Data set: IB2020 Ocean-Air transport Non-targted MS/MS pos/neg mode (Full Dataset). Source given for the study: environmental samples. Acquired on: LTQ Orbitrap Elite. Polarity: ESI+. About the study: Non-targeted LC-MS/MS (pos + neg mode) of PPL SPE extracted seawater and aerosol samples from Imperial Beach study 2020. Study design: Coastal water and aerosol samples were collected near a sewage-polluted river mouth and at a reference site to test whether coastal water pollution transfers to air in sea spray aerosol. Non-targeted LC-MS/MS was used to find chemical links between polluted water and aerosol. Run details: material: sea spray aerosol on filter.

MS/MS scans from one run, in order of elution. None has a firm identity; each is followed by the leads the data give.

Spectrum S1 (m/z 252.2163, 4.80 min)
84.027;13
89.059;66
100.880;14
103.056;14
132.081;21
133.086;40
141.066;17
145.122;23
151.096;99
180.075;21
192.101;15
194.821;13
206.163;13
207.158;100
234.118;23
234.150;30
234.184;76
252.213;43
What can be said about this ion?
Ion C12H30NO4+, likely [M+NH4]+ of C12H26O4; structure open.

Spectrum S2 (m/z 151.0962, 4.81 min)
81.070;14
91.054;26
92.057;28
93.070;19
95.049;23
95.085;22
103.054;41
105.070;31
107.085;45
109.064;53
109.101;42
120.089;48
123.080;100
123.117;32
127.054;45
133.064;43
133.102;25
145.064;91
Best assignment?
The ion is C6H15O4+. A better scan would help confirm this.

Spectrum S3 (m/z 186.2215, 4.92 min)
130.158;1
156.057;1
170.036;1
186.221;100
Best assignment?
The ion is C12H28N+. A better scan would help confirm this.

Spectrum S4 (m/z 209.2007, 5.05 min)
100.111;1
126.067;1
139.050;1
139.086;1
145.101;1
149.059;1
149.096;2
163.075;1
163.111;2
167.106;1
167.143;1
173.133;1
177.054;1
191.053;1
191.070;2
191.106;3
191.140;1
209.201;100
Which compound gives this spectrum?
By mass alone: 100.111 C6H14N+.

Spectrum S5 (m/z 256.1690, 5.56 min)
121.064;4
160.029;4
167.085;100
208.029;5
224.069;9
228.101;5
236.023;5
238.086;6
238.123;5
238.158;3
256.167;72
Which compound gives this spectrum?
The ion is C17H22NO+. A better scan would help confirm this. Confidence 0.98.
Fragment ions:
- 167.085 = C13H11+ (C4H11NO lost)
- 256.167 = C17H22NO+ precursor

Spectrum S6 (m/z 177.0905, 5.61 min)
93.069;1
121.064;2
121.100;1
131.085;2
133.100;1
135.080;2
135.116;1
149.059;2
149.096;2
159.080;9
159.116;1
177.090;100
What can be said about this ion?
Ion C11H13O2+, likely [M+H]+ of C11H12O2; structure open. Confidence 0.72.
Fragment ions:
- 93.069 = C7H9+ (C4H4O2 lost)
- 121.064 = C8H9O+ (C3H4O lost)
- 121.100 = C9H13+ (C2O2 lost)
- 131.085 = C10H11+ (CH2O2 lost)
- 133.100 = C10H13+ (CO2 lost)
- 135.080 = C9H11O+ (C2H2O lost)
- 149.059 = C9H9O2+ (C2H4 lost)
- 149.096 = C10H13O+ (CO lost)
- 159.080 = C11H11O+ (H2O lost)
- 177.090 = C11H13O2+ precursor

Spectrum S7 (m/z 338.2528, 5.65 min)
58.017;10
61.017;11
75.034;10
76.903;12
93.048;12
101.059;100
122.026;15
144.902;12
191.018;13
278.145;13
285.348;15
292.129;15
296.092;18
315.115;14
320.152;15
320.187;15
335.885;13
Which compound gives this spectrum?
Tentative composition C16H36NO6+. Another ion of the same compound would help confirm this.

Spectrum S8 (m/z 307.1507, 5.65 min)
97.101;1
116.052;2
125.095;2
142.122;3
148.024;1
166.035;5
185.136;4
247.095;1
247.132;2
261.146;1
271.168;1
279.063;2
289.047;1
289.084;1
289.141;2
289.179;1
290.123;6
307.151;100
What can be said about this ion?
Precursor loses NH3 to 290.123, H2O to 289.141. By mass alone: 142.122 C8H16NO+, 125.095 C8H13O+, 97.101 C7H13+.
